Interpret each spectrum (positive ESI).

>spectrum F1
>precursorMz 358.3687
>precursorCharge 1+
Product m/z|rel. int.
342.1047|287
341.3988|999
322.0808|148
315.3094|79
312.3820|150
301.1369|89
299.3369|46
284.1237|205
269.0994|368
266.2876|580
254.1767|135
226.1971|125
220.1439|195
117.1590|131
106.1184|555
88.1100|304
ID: Best ion formula, uncertain: C22H48NO2+. Retention 14.6 min.

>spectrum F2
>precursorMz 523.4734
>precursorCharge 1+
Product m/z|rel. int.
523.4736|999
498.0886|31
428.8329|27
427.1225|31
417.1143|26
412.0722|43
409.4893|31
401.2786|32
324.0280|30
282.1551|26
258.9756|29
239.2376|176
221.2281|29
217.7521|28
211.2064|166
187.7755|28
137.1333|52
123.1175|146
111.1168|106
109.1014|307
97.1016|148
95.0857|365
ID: Best ion formula, uncertain: C33H63O4+. Retention 14.6 min.
Peak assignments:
- 523.4736 C33H63O4+ precursor
- 239.2376 C16H31O+
- 211.2064 C14H27O+
- 137.1333 C10H17+
- 123.1175 C9H15+
- 111.1168 C8H15+
- 109.1014 C8H13+
- 97.1016 C7H13+
- 95.0857 C7H11+

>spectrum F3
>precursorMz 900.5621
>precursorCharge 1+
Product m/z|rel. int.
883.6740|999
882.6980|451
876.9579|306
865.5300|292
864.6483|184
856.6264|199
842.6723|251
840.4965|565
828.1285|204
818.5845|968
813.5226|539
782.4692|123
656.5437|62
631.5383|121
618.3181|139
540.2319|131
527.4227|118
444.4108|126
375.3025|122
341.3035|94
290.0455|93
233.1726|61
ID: Best ion formula, uncertain: C47H83NO13P+. A better scan would help confirm this. Retention 14.6 min.

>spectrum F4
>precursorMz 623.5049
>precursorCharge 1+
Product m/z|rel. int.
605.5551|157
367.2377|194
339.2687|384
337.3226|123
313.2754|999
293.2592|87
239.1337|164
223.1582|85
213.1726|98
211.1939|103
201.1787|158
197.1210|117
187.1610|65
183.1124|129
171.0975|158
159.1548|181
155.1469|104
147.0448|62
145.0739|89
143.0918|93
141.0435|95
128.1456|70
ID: Best ion formula, uncertain: C41H67O4+. A better scan would help confirm this. Much of the strong signal is not assigned to this ion. Retention 14.6 min.

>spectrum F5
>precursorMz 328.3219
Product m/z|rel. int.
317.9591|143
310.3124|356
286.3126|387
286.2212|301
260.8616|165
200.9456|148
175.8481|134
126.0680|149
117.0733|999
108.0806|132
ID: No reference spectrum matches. No formula scored well. Precursor loses H2O to 310.3124, C2H2O to 286.3126. By mass alone: 108.0806 C7H10N+. Retention 14.6 min.

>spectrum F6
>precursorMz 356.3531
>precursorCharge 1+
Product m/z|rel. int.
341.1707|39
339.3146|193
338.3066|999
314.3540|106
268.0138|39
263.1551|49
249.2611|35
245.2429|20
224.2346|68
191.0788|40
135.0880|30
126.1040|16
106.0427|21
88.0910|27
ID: The ion is C22H46NO2+. Much of the strong signal is not assigned to this ion. Retention 14.7 min.

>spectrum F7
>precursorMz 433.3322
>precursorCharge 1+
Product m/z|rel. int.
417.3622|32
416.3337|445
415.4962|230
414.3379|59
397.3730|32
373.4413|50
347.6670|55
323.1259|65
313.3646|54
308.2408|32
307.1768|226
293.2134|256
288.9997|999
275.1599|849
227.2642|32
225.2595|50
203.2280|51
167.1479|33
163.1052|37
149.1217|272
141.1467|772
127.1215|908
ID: The ion is C27H45O4+. A better scan would help confirm this. Much of the strong signal is not assigned to this ion. Retention 14.7 min.

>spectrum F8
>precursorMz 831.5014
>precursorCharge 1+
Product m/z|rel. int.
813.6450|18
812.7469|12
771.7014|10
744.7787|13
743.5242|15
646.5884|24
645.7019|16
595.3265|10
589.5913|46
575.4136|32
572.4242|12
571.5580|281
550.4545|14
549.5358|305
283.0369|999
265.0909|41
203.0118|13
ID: Likely formula C41H77O13P ([M+Na]+, ion C41H77NaO13P+). A better scan would help confirm this. Confidence 0.80. Retention 14.8 min.
Peak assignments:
- 265.0909 C8H18NaO8+

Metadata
Source: Homo sapiens
MS platform: LTQ Orbitrap Velos
This injection: material: cells; strain: HEK293T; time: 48 h; treatment: viral protein N plasmid
Data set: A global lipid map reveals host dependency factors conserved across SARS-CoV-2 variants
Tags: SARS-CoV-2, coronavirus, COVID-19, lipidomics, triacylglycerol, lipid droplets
